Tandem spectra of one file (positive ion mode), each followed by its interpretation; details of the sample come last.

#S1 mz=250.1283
84.0462 8,
84.0812 10 <C5H10N+>,
110.0355 9,
114.0543 9 <C5H8NO2+>,
118.9212 8,
128.0738 9,
131.0571 28,
136.0144 8,
136.9323 17,
137.0461 37 <C4H9O5+>,
142.0865 8 <C7H12NO2+>,
150.0522 9,
153.0419 35 <C7H7NO3+•>,
154.9434 9,
168.1021 25 <C9H14NO2+>,
184.0967 11 <C9H14NO3+>,
186.1126 100 <C9H16NO3+>,
187.1142 16,
204.1176 9,
214.1089 22 <C10H16NO4+>,
216.0897 8,
232.1177 10 <C10H18NO5+>
Call: C10H20NO6+; most likely C10H19NO6 as [M+H]+. No structure assigned. (p = 0.90). It comes off at 18 s.

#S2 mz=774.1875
346.1043 100,
347.1037 15,
348.1109 6,
364.1194 15,
408.0619 8,
426.0700 77,
444.0844 23,
498.0929 24,
499.1022 10,
756.1779 13 <C29H35N5O17P+>,
774.1960 42 <C29H37N5O18P+ (precursor)>
Call: [M+H]+ of C29H36N5O18P; best candidate, uncertain: CC(OP(=O)(O)OCC(O)C(O)C(O)Cn1c2cc(=O)ccc-2cc2c(O)nc(O)nc21)C(=O)NC(CCC(=O)NC(CCC(=O)O)C(=O)O)C(=O)O. (p = 0.56). It comes off at 167 s.
Structure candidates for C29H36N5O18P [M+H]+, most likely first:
  CC(OP(=O)(O)OCC(O)C(O)C(O)Cn1c2cc(=O)ccc-2cc2c(O)nc(O)nc21)C(=O)NC(CCC(=O)NC(CCC(=O)O)C(=O)O)C(=O)O, p=0.56
  something else, p=0.44

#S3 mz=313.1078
107.0502 12 <C7H7O+>,
131.0511 12,
145.0659 13 <C10H9O+>,
157.0649 24 <C11H9O+>,
181.0657 11 <C13H9O+>,
183.0817 14 <C13H11O+>,
193.1022 11 <C15H13+>,
194.0727 13 <C14H10O+•>,
195.0810 16 <C14H11O+>,
202.0792 12 <C16H10+•>,
203.0860 29 <C16H11+>,
204.0918 11,
207.0810 100 <C15H11O+>,
208.0855 23,
209.0944 22,
221.0968 54 <C16H13O+>,
222.1023 12,
231.0814 16 <C17H11O+>,
235.0747 22 <C16H11O2+>,
239.1078 15 <C16H15O2+>,
249.0915 33 <C17H13O2+>,
267.1022 33 <C17H15O3+>
Call: C18H17O5+; most likely C18H16O5 as [M+H]+. No structure assigned. (p = 0.86). It comes off at 171 s.

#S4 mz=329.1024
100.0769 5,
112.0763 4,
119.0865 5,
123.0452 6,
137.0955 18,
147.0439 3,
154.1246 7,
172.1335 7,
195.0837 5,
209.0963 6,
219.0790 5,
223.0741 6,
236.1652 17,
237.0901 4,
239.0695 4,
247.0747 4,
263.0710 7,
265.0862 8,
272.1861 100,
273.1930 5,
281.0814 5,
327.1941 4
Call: Tentative composition C18H17O6+. Much of the strong signal is not assigned to this ion. It comes off at 185 s.

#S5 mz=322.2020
83.0495 6 <C5H7O+>,
97.0675 5,
101.0605 15 <C5H9O2+>,
106.0666 5 <C7H8N+>,
120.0822 5 <C8H10N+>,
122.0620 12,
134.0977 8 <C9H12N+>,
136.0750 12,
164.0685 18,
176.1443 25 <C12H18N+>,
204.1380 100 <C13H18NO+>,
205.1409 11,
222.1485 42 <C13H20NO2+>,
223.1537 13,
233.1666 19,
247.1471 6,
251.0201 6,
261.1613 8,
265.1039 5,
279.1714 31,
287.0414 9,
322.2012 89 <C18H28NO4+ (precursor)>
Call: Tentative composition C18H28NO4+. A better scan would help confirm this. (p = 0.76). It comes off at 193 s.

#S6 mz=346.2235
100.0777 9,
101.0604 6 <C5H9O2+>,
123.0439 10,
133.1032 8,
138.0909 5 <C8H12NO+>,
140.1071 8 <C8H14NO+>,
151.1124 14 <C10H15O+>,
168.1414 8,
183.0894 5,
193.0494 5,
222.1834 7,
225.0524 5,
240.1961 6 <C14H26NO2+>,
241.0903 7,
250.1806 42 <C15H24NO2+>,
286.2024 100 <C15H28NO4+>,
287.2043 11,
311.0543 6,
312.1958 15 <C17H28O5+•>,
326.2057 5,
344.2198 20,
346.2224 18
Call: C17H32NO6+; most likely C17H31NO6 as [M+H]+. No structure assigned. (p = 0.80). It comes off at 206 s.

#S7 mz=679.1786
221.0977 1,
247.0778 1,
249.0915 2,
265.0871 2,
267.1001 3,
293.0829 2,
333.0739 3,
334.0769 1,
347.1253 2,
347.1550 2,
348.1294 2,
349.0691 14 <C18H14NaO6+>,
350.0741 3,
351.0844 100,
352.0883 21,
353.0982 7,
359.0846 1,
369.0941 8,
373.0629 2,
385.0631 3,
403.0701 3,
421.0833 2
Call: Tentative composition C36H32NaO12+. (p = 0.58). It comes off at 212 s.

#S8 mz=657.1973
221.0971 13 <C16H13O+>,
237.0922 72 <C16H13O2+>,
238.0911 13,
247.0768 46 <C17H11O2+>,
248.0806 13,
249.0926 28 <C17H13O2+>,
263.0682 21,
265.0863 100 <C17H13O3+>,
266.0897 23,
267.1020 48 <C17H15O3+>,
268.1081 17,
281.0811 68 <C17H13O4+>,
283.0979 12 <C17H15O4+>,
293.0803 94 <C18H13O4+>,
294.0856 27,
295.0966 17 <C18H15O4+>,
311.0904 92,
312.0954 16,
329.1509 11,
331.1281 11,
339.0842 51,
373.0636 12
Call: Tentative composition C36H33O12+. (p = 0.78). It comes off at 213 s.

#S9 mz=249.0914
165.0705 2,
178.0783 4,
179.0857 2,
191.0855 2,
193.1005 4,
202.0783 29 <C16H10+•>,
203.0856 34 <C16H11+>,
204.0898 6,
205.0647 2,
206.0720 8,
207.0800 7 <C15H11O+>,
219.0812 7 <C16H11O+>,
220.0869 4,
221.0964 29 <C16H13O+>,
222.0997 5,
231.0811 100 <C17H11O+>,
232.0851 21,
233.0880 3,
234.0672 2,
235.0757 7 <C16H11O2+>,
247.0753 5,
249.0911 25 <C17H13O2+ (precursor)>
Call: C17H13O2+; most likely C17H12O2 as [M+H]+. No structure assigned. (p = 0.86). It comes off at 218 s.
Structure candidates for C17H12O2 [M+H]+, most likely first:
  3,3'-spirobi[indene]-4,4'-diol, Oc1cccc2c1C1(C=C2)C=Cc2cccc(O)c21, p=0.08
  10,12-dihydrobenzo[b]xanthen-9-one, O=C1C=Cc2cc3c(cc2C1)Cc1ccccc1O3, p=0.06
  something else, p=0.86

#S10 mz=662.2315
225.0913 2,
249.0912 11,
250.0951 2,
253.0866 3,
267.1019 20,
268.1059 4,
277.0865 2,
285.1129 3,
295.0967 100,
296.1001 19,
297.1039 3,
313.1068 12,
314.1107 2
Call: Ranked ion formulas (unconfirmed): C28H40NO17+ (96% of fragment height). It comes off at 224 s.

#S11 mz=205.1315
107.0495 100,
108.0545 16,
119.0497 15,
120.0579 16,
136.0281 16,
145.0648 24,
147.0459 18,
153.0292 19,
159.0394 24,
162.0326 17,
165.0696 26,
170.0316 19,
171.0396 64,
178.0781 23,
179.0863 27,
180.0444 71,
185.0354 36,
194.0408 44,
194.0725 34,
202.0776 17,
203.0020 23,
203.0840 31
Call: Tentative composition C10H18N2NaO+. Another ion of the same compound would help confirm this. Much of the strong signal is not assigned to this ion. It comes off at 224 s.

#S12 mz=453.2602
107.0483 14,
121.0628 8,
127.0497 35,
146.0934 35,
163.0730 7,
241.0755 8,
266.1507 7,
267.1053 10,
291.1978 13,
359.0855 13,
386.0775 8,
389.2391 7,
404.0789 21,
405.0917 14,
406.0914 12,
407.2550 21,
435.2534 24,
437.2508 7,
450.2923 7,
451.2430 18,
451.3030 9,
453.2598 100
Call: Losses from the precursor: H2O to 435.2534, CH2O2 to 407.2550. Ranked ion formulas (unconfirmed): C23H37N2O7+ (47% of fragment height). Top candidate: [M+H]+ of C23H36N2O7. Under C23H37N2O7+: peaks explained: 435.2534 C23H35N2O6+, 407.2550 C22H35N2O5+, 291.1978 C18H27O3+, 241.0755 C17H9N2+, 163.0730 C5H11N2O4+, 127.0497 C5H7N2O2+. It comes off at 244 s.

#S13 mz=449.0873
95.0896 4,
107.0841 8,
121.0662 16 <C8H9O+>,
123.0819 9,
127.0500 7,
133.0635 5,
135.0795 8,
138.0909 5,
159.1161 4,
239.1087 4,
287.1426 4,
304.1614 4,
357.0784 6 <C22H13O5+>,
385.0762 26,
386.0776 7,
403.0824 100 <C23H15O7+>,
404.0866 44,
405.0864 9,
405.2387 6,
415.1125 5,
417.0915 5,
447.2469 7
Call: Tentative composition C24H17O9+. A better scan would help confirm this. (p = 0.86). It comes off at 245 s.

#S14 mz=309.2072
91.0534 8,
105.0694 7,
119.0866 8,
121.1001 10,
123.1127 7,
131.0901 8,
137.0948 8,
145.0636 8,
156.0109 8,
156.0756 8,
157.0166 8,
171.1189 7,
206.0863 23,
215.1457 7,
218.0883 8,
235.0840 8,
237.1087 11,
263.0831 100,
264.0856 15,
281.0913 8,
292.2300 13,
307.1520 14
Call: Tentative composition C18H29O4+. A better scan would help confirm this. Much of the strong signal is not assigned to this ion. It comes off at 247 s.

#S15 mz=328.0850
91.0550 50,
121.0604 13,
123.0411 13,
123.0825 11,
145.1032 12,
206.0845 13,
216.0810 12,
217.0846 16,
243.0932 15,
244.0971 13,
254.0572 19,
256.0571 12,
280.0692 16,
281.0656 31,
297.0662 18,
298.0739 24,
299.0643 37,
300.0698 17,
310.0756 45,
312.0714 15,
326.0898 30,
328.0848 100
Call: The ion is C17H15ClN3O2+. A better scan would help confirm this. It comes off at 266 s.

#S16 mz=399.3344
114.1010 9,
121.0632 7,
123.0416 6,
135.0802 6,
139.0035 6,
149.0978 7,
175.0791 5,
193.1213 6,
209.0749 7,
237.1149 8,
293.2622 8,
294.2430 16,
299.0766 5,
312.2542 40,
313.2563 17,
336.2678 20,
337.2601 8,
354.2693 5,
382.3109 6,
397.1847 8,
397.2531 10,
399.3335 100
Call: Tentative composition C21H43N4O3+. A better scan would help confirm this. It comes off at 272 s.

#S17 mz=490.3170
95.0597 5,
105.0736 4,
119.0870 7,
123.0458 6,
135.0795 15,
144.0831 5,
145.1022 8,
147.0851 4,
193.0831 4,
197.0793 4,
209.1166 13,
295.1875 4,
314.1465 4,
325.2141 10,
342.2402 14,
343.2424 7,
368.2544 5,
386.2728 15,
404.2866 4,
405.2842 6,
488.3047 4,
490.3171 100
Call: Tentative composition C28H44NO6+. A better scan would help confirm this. It comes off at 285 s.

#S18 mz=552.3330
103.0519 2,
123.0422 6,
137.0559 4,
159.1200 2,
193.0854 4 <C11H13O3+>,
209.0788 2,
211.0979 3 <C11H15O4+>,
270.1775 2,
295.1216 2,
299.1812 3 <C23H23+>,
404.2756 5 <C28H36O2+•>,
415.2155 3 <C24H31O6+>,
434.2642 3,
534.3230 32 <C33H44NO5+>,
535.3276 14,
537.3311 2,
549.3328 3,
550.4114 4,
552.3323 100 <C33H46NO6+ (precursor)>
Call: Tentative composition C33H46NO6+. A better scan would help confirm this. (p = 0.81). It comes off at 309 s.

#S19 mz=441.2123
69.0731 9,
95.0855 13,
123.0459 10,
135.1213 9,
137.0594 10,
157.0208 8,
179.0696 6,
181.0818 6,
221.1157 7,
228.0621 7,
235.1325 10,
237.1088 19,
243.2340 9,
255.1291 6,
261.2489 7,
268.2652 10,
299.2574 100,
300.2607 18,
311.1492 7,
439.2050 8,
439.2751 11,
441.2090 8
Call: Small ions: 95.0855 C7H11+. It comes off at 354 s.

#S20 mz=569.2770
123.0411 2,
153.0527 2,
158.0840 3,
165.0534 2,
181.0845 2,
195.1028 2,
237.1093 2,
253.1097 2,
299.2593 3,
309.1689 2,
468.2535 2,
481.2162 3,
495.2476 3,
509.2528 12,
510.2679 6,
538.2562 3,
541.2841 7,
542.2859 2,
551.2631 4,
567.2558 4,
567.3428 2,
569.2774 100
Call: Losses from the precursor: CO to 541.2841. It comes off at 360 s.

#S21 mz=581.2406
123.0436 2,
177.0890 2 <C6H13N2O4+>,
181.0796 2,
197.0796 2 <C8H11N3O3+•>,
235.1287 2 <C9H19N2O5+>,
237.1087 2,
239.0913 2,
279.1193 2 <C22H15+>,
295.1573 2,
315.1960 3,
323.1436 2 <C24H19O+>,
473.2247 2 <C32H29N2O2+>,
484.2144 3 <C30H30NO5+>,
493.1783 2 <C30H25N2O5+>,
508.2092 19 <C30H28N4O4+•>,
509.2157 9,
521.2169 2 <C31H29N4O4+>,
522.2307 2,
553.2425 4,
554.2410 2,
563.2382 5,
581.2390 100 <C33H33N4O6+ (precursor)>
Call: Tentative composition C33H33N4O6+. Class: Tetrapyrroles and derivatives. (p = 0.79). It comes off at 383 s.
Structure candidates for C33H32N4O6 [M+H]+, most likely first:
  CCC1=C(C)c2cc3nc(cc4[nH]c(c5c6[nH]c(cc1n2)c(C)c6C(=O)OC5=O)C(CCC(=O)O)C4C)C(C)=C3C(C)=O, p=0.18
  CCC1=C(C)c2cc3nc(cc4[nH]c(c5c6[nH]c(cc1n2)c(C)c6OC(=O)C5=O)C(CCC(=O)O)C4C)C(C)=C3C1CO1 (in silico), p=0.09
  something else, p=0.73

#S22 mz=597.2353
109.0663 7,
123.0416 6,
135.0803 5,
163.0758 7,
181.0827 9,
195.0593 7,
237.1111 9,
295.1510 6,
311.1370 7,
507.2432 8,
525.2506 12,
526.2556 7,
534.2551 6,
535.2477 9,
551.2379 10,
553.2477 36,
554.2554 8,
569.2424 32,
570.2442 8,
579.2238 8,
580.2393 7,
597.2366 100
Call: Losses from the precursor: H2O to 579.2238, CO to 569.2424, CO2 to 553.2477. Small ions: 109.0663 C7H9O+. It comes off at 393 s.

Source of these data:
Source: Rhinoceros unicornis
MS platform: maXis
Study design: Fecal extracts from rhinoceros were analysed by LC-MS/MS before and after fecal microbiota transplant (FMT).
Material: feces
Extract: methanol
Method: maXis C18 UHPLC positive
Title: SD Zoo - Rhino FMT - Maxis
Keywords: Rhino, fecal
